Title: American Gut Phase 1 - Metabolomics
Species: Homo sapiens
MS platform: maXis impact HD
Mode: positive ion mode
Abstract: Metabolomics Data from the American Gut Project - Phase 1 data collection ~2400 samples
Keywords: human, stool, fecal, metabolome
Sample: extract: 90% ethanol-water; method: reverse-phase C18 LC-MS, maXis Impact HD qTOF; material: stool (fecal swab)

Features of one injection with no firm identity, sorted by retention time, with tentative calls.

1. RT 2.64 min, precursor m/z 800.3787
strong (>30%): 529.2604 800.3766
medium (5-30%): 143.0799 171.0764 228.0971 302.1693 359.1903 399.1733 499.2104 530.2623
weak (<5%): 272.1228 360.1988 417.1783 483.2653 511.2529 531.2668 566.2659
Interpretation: Tentative composition C33H54N9O14+.
Peak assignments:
800.3766 = precursor
302.1693 = C9H20N9O3+
171.0764 = C7H11N2O3+

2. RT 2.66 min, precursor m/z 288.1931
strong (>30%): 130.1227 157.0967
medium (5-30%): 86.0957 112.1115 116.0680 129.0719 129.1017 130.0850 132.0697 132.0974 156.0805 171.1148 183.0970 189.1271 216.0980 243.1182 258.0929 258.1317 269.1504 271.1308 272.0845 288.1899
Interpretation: Tentative composition C13H26N3O4+. This scan alone may not settle the call.
Peak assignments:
288.1899 = precursor
216.0980 = C8H14N3O4+ (loss of C5H12)
157.0967 = C7H13N2O2+
156.0805 = C11H10N+
130.1227 = C7H16NO+
129.1017 = C6H13N2O+
112.1115 = C7H14N+
86.0957 = C5H12N+
Structure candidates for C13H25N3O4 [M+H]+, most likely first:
Gly-Leu-Val, CC(C)CC(NC(=O)CN)C(=O)NC(C(=O)O)C(C)C: 0.09
Gly-Ile-Val, CCC(C)C(NC(=O)CN)C(=O)NC(C(=O)O)C(C)C: 0.08
Val-Gly-Ile, CCC(C)C(NC(=O)CNC(=O)C(N)C(C)C)C(=O)O: 0.05
Gly-Val-Ile, CCC(C)C(NC(=O)C(NC(=O)CN)C(C)C)C(=O)O: 0.05
Leu-Gly-Val, CC(C)CC(N)C(=O)NCC(=O)NC(C(=O)O)C(C)C: 0.03
other: 0.70

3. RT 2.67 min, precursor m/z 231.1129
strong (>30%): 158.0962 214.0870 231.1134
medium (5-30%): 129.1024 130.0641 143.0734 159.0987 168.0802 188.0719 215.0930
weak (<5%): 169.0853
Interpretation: Likely Tetrahydroharman-3-carboxylic acid, CC1NC(C(=O)O)Cc2c1[nH]c1ccccc21 (C13H14N2O2, [M+H]+). Likely class: Harmala alkaloids.
Peak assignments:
231.1134 = precursor
214.0870 = C13H12NO2+ (loss of NH3)
168.0802 = C12H10N+ (loss of CH5NO2)
158.0962 = C11H12N+ (loss of C2H3NO2)
143.0734 = C10H9N+•
Structure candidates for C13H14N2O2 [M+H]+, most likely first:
Tetrahydroharman-3-carboxylic acid, CC1NC(C(=O)O)Cc2c1[nH]c1ccccc21: 0.72
other: 0.28

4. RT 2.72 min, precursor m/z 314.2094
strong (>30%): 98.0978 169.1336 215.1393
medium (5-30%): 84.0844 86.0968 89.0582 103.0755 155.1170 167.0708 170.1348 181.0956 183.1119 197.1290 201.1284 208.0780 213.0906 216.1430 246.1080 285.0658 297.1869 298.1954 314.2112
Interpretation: Tentative composition C15H28N3O4+. The call may need more than this one scan.
Peak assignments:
314.2112 = precursor
215.1393 = C10H19N2O3+ (loss of C5H9NO)
201.1284 = C14H17O+
197.1290 = C10H17N2O2+
169.1336 = C9H17N2O+
167.0708 = C9H11O3+
103.0755 = C5H11O2+
86.0968 = C5H12N+
Structure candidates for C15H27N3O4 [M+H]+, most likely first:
Pro-Val-Val, CC(C)C(NC(=O)C(NC(=O)C1CCCN1)C(C)C)C(=O)O: 0.28
Val-Pro-Val, CC(C)C(N)C(=O)N1CCCC1C(=O)NC(C(=O)O)C(C)C: 0.03
other: 0.69

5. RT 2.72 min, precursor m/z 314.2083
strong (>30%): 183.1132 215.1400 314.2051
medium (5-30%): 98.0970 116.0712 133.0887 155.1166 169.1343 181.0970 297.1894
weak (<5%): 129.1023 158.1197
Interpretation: Fragments with one fitting formula: 169.1343 C9H17N2O+, 116.0712 C5H10NO2+, 98.0970 C6H12N+. Candidate ion formulas, none certain: C15H28N3O4+ 0.10.

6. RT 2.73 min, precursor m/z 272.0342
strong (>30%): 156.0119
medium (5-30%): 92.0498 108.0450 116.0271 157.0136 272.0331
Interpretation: [M+H]+ of C9H10N4O2S2; best candidate, uncertain: sulfamethizole, Cc1nnc(NS(=O)(=O)c2ccc(N)cc2)s1. The selected precursor is its M+1 isotope peak.

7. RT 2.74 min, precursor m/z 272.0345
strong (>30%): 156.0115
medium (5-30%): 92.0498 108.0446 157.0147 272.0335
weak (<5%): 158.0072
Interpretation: [M+H]+ of C9H10N4O2S2; best candidate, uncertain: sulfamethizole, Cc1nnc(NS(=O)(=O)c2ccc(N)cc2)s1. The selected precursor is its M+1 isotope peak.

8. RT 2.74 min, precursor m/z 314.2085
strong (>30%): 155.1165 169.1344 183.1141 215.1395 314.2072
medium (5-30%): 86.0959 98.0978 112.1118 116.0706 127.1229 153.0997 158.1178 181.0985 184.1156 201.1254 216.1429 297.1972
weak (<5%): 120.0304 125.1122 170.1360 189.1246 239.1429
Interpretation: Tentative composition C15H28N3O4+. The call may need more than this one scan.
Peak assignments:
314.2072 = precursor
215.1395 = C10H19N2O3+ (loss of C5H9NO)
189.1246 = C8H17N2O3+
183.1141 = C9H15N2O2+
169.1344 = C9H17N2O+
158.1178 = C8H16NO2+
127.1229 = C7H15N2+
116.0706 = C5H10NO2+
112.1118 = C7H14N+
86.0959 = C5H12N+

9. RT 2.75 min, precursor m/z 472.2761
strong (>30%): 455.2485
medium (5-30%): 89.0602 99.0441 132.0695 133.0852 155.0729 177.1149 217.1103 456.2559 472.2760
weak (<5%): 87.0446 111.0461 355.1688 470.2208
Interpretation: Likely formula C20H38O11 ([M+NH4]+, ion C20H42NO11+).
Peak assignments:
472.2760 = precursor
455.2485 = C20H39O11+ (loss of NH3)
133.0852 = C6H13O3+
99.0441 = C5H7O2+
89.0602 = C4H9O2+
87.0446 = C4H7O2+

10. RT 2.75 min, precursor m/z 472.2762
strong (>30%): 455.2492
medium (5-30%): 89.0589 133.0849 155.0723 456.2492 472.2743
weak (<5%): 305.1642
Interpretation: Neutral losses: NH3 to 455.2492. Fragments with one fitting formula: 89.0589 C4H9O2+.

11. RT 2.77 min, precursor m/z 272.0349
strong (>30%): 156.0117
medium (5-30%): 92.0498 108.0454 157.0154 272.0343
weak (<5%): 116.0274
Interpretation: Tentative composition C12H11NNaO3S+.
Peak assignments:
272.0343 = precursor
156.0117 = C6H6NO2S+
108.0454 = C6H6NO+
92.0498 = C6H6N+
Structure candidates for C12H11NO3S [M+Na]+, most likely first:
phenyl 4-aminobenzenesulfonate, Nc1ccc(S(=O)(=O)Oc2ccccc2)cc1: 0.42
other: 0.58

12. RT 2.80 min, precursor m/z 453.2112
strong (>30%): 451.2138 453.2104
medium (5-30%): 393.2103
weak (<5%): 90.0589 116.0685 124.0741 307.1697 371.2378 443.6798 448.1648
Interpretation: Tentative composition C24H31F2O6+. This scan alone may not settle the call.

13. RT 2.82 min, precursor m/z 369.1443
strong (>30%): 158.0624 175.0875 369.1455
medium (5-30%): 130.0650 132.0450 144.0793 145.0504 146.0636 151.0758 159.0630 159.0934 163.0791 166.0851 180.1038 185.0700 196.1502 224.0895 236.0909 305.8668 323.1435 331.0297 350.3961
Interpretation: Tentative composition C20H21N2O5+. This scan alone may not settle the call.

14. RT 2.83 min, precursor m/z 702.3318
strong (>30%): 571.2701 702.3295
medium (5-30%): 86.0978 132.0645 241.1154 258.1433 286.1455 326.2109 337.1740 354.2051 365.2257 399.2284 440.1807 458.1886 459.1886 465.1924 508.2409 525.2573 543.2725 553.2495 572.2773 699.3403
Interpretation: Likely formula C29H47N7O13 ([M+H]+, ion C29H48N7O13+). This scan alone may not settle the call.
Peak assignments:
702.3295 = precursor
572.2773 = C21H42N5O13+
459.1886 = C21H31O11+
440.1807 = C20H28N2O9+•
399.2284 = C23H31N2O4+
286.1455 = C17H20NO3+
258.1433 = C9H18N6O3+•
241.1154 = C6H17N4O6+

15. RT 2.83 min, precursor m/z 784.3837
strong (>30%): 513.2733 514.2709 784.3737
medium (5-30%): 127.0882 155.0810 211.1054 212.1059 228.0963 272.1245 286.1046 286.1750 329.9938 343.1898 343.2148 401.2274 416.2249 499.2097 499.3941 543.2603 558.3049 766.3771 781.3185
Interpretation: Neutral losses: H2O to 766.3771.

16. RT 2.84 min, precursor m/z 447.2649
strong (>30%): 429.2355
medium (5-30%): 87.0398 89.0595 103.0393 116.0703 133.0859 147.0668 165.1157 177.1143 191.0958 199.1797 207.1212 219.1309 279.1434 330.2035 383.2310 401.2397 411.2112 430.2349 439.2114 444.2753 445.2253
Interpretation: Fragments with one fitting formula: 116.0703 C5H10NO2+, 103.0393 C4H7O3+, 89.0595 C4H9O2+. Commonly read as 89.0595 (polyethylene glycol unit), though other structures fit.

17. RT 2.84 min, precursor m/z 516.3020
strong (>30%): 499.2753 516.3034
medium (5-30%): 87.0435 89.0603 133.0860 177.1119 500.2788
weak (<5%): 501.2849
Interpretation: Likely formula C22H42O12 ([M+NH4]+, ion C22H46NO12+).
Peak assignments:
516.3034 = precursor
499.2753 = C22H43O12+ (loss of NH3)
177.1119 = C8H17O4+
133.0860 = C6H13O3+
89.0603 = C4H9O2+
87.0435 = C4H7O2+
Structure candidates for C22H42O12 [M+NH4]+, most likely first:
OCCOCCOCCOCCOC1COC2C(OCCOCCOCCOCCO)COC12: 0.46
O=C(CCCCC(=O)OCCOCCOCCOCCO)OCCOCCOCCOCCO: 0.07
other: 0.47

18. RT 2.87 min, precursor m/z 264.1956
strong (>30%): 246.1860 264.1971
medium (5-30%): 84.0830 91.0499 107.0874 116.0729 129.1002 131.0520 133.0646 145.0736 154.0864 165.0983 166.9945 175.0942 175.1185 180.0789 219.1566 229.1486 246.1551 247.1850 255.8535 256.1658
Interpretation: Likely formula C16H25NO2 ([M+H]+, ion C16H26NO2+).

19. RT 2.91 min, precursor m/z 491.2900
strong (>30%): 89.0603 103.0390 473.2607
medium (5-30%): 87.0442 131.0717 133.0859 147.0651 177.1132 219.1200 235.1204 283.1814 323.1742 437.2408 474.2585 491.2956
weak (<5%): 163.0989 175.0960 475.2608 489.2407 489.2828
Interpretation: Fragments with one fitting formula: 103.0390 C4H7O3+, 89.0603 C4H9O2+, 87.0442 C4H7O2+. Commonly read as 89.0603 (polyethylene glycol unit), though other structures fit.

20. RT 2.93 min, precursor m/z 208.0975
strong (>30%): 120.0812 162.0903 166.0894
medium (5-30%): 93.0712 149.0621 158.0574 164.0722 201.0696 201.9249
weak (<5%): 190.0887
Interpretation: The ion is C11H14NO3+. This scan alone may not settle the call.

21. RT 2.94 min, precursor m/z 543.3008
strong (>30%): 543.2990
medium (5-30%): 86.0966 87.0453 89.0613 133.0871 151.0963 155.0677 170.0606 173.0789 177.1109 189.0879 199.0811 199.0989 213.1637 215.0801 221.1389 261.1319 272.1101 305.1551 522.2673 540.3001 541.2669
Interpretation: Fragments with one fitting formula: 86.0966 C5H12N+. Commonly read as 86.0966 (leucine or isoleucine immonium), though other structures fit.

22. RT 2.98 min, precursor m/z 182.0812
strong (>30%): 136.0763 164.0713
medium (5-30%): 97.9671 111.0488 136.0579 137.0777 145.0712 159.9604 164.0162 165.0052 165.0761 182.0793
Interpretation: Likely formula C9H11NO3 ([M+H]+, ion C9H12NO3+). This scan alone may not settle the call.
Peak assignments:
182.0793 = precursor
164.0713 = C9H10NO2+ (loss of H2O)
136.0763 = C8H10NO+ (loss of CH2O2)
